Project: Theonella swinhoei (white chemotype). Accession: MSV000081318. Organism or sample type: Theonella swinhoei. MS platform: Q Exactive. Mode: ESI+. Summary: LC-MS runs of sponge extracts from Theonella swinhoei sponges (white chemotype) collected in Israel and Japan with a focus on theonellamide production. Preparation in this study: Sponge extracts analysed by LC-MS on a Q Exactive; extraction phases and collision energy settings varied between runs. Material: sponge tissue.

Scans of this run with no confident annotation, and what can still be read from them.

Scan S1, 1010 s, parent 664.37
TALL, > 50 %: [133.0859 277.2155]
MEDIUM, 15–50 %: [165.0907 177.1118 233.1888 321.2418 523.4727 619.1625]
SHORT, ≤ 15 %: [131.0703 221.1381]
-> Fragments with one fitting formula: 133.0859 C6H13O3+, 131.0703 C6H11O3+. Often a marker: 133.0859 (polyethylene glycol unit); isomers are possible.

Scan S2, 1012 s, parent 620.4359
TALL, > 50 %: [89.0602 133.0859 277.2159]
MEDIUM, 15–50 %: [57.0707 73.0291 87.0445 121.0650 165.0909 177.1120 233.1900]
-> Fragments with one fitting formula: 133.0859 C6H13O3+, 121.0650 C8H9O+, 89.0602 C4H9O2+, 87.0445 C4H7O2+, 73.0291 C3H5O2+. Often a marker: 133.0859 (polyethylene glycol unit), 89.0602 (polyethylene glycol unit); isomers are possible.

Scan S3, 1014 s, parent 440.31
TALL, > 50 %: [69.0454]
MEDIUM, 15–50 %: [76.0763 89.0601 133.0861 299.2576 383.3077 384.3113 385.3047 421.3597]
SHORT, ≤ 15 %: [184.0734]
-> Fragments with one fitting formula: 133.0861 C6H13O3+, 89.0601 C4H9O2+, 76.0763 C3H10NO+, 69.0454 C3H5N2+. Often a marker: 133.0861 (polyethylene glycol unit), 89.0601 (polyethylene glycol unit); isomers are possible.

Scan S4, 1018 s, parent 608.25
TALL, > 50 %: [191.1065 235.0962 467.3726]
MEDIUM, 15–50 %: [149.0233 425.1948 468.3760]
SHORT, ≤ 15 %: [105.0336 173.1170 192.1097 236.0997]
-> Fragments with one fitting formula: 149.0233 C8H5O3+. Often a marker: 149.0233 (phthalate); isomers are possible.

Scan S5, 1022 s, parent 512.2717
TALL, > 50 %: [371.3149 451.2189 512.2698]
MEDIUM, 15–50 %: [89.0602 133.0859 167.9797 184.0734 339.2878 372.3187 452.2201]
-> Fragments with one fitting formula: 133.0859 C6H13O3+, 89.0602 C4H9O2+. Often a marker: 133.0859 (polyethylene glycol unit), 89.0602 (polyethylene glycol unit); isomers are possible.

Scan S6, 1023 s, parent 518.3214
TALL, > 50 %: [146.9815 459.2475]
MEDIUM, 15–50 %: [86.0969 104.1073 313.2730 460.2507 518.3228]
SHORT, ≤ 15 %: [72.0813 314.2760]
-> Fragments with one fitting formula: 104.1073 C5H14NO+, 86.0969 C5H12N+. Often a marker: 104.1073 (choline); isomers are possible.

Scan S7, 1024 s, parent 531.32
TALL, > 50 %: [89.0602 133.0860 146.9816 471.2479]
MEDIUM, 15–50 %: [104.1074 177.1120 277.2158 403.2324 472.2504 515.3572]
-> Fragments with one fitting formula: 133.0860 C6H13O3+, 104.1074 C5H14NO+, 89.0602 C4H9O2+. Often a marker: 133.0860 (polyethylene glycol unit), 104.1074 (choline), 89.0602 (polyethylene glycol unit); isomers are possible.

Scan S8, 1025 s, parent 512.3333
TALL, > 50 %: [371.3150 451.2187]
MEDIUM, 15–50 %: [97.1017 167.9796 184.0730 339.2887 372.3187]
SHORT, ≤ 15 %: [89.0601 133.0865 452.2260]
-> Fragments with one fitting formula: 133.0865 C6H13O3+, 97.1017 C7H13+, 89.0601 C4H9O2+.
